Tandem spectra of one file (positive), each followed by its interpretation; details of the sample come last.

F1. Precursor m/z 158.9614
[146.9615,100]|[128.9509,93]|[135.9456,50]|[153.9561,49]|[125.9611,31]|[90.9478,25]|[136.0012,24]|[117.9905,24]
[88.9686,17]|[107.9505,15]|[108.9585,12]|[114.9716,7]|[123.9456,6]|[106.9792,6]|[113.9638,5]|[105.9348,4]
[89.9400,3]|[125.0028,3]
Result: Likely inorganic or metal-containing ion. Confidence 0.80. Retention 0.5 min.

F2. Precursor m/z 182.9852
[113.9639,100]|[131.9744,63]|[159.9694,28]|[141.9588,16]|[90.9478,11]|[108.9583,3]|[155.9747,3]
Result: Likely inorganic or metal-containing ion. Confidence 0.80. Retention 0.5 min.

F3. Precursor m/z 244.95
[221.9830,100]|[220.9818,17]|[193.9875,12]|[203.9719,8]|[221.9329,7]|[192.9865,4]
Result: Likely inorganic or metal-containing ion. Confidence 0.80. Retention 0.5 min.

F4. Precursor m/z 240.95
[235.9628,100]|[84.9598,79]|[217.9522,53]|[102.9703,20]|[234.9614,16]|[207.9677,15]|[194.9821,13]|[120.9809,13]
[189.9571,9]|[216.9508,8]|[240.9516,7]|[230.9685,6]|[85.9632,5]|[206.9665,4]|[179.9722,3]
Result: Likely inorganic or metal-containing ion. Confidence 0.80. Retention 0.6 min.

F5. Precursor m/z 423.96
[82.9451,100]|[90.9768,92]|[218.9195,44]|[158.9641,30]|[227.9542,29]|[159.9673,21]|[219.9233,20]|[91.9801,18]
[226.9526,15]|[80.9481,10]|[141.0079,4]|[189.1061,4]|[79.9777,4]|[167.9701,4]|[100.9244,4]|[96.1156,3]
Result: Likely inorganic or metal-containing ion. Confidence 0.80. Retention 0.6 min.

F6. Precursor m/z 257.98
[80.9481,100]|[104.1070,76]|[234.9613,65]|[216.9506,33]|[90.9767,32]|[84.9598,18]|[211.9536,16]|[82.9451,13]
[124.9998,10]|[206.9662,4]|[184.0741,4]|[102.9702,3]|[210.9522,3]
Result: Likely inorganic or metal-containing ion. Confidence 0.80. Retention 0.6 min.

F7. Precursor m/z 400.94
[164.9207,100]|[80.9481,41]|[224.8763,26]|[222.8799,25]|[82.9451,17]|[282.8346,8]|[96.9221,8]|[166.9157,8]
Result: Likely inorganic or metal-containing ion. Confidence 0.80. Retention 0.6 min.

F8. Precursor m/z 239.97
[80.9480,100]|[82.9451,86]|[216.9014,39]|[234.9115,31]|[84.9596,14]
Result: Likely inorganic or metal-containing ion. Confidence 0.80. Retention 0.6 min.

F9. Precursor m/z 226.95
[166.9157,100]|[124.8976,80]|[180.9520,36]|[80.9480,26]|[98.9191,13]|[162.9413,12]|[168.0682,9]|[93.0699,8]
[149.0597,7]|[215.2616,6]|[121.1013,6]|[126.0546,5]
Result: Likely inorganic or metal-containing ion. Confidence 0.80. Retention 0.6 min.

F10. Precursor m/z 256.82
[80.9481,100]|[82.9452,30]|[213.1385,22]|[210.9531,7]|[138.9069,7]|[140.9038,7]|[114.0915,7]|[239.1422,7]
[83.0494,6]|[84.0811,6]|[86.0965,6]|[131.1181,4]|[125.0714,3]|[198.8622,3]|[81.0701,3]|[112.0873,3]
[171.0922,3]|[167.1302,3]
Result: Likely inorganic or metal-containing ion. Confidence 0.80. Retention 0.6 min.

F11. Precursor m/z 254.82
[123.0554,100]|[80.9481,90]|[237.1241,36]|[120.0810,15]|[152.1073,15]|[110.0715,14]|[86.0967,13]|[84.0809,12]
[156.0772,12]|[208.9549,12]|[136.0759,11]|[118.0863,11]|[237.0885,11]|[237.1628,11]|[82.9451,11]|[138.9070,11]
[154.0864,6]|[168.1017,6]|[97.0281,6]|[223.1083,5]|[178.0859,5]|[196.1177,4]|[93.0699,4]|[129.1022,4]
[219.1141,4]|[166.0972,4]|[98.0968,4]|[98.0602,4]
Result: Likely inorganic or metal-containing ion. This scan alone may not settle the call. Confidence 0.78. Retention 0.6 min.

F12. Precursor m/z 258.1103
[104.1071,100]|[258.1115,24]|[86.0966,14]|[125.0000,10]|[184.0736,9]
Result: Low-mass fragments fit 104.1071 C5H14NO+, 86.0966 C5H12N+. Commonly read as 104.1071 (choline), though other structures fit. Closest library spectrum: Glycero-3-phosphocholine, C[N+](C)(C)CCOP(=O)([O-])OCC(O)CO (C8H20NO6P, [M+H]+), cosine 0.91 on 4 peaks; too weak to name it. Retention 0.6 min.

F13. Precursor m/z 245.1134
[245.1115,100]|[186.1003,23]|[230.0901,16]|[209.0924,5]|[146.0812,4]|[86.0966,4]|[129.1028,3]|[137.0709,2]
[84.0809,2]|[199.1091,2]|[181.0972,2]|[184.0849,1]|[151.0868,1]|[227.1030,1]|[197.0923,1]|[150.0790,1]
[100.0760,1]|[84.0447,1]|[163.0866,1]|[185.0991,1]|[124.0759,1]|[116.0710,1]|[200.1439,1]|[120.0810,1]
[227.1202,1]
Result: Low-mass fragments fit 151.0868 C8H11N2O+, 146.0812 C6H12NO3+, 137.0709 C7H9N2O+, 129.1028 C6H13N2O+, 100.0760 C5H10NO+, 86.0966 C5H12N+, 84.0809 C5H10N+, 84.0447 C4H6NO+. Commonly read as 86.0966 (leucine or isoleucine immonium), though other structures fit. Retention 0.7 min.

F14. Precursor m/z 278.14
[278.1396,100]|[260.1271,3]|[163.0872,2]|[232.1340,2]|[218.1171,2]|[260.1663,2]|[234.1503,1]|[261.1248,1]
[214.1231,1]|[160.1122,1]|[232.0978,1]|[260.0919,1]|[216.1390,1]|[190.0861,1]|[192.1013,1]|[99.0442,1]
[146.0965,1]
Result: Low-mass fragments fit 160.1122 C11H14N+, 146.0965 C10H12N+, 99.0442 C5H7O2+. Retention 0.7 min.

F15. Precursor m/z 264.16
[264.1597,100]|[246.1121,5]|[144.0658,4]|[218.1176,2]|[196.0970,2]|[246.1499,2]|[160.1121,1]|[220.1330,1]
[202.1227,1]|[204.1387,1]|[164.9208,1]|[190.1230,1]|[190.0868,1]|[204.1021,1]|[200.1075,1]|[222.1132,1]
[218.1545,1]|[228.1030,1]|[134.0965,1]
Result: Low-mass fragments fit 160.1121 C11H14N+, 144.0658 C6H10NO3+, 134.0965 C9H12N+. Retention 0.7 min.

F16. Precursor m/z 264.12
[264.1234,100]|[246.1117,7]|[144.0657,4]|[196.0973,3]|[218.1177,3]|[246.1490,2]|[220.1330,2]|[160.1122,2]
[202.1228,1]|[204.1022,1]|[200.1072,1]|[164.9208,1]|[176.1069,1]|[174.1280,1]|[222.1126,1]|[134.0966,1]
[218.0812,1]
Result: Low-mass fragments fit 144.0657 C6H10NO3+, 134.0966 C9H12N+. Retention 0.7 min.

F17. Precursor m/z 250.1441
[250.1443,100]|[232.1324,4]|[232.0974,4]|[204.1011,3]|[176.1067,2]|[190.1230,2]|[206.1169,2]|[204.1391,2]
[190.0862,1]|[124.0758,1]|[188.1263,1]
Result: Low-mass fragments fit 124.0758 C7H10NO+. Retention 0.7 min.

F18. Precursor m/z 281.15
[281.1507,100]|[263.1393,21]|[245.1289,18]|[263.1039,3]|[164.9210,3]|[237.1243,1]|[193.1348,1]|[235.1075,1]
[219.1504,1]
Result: No confident match or formula. Retention 0.7 min.

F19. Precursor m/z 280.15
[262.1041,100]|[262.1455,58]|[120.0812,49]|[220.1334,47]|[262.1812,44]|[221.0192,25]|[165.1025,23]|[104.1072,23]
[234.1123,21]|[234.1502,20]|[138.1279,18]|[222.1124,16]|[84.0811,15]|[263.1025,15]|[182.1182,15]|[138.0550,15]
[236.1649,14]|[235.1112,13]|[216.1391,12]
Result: Low-mass fragments fit 165.1025 C9H13N2O+, 138.1279 C9H16N+, 120.0812 C8H10N+, 104.1072 C5H14NO+, 84.0811 C5H10N+. Commonly read as 120.0812 (phenylalanine immonium), 104.1072 (choline), 84.0811 (lysine or pipecolate immonium), though other structures fit. Retention 0.7 min.

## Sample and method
Source given for the study: environmental samples
MS platform: Q Exactive
Extract: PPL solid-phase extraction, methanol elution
Latitude and longitude as deposited: 34.85 N, 121.44 W
Material: seawater dissolved organic matter
Method: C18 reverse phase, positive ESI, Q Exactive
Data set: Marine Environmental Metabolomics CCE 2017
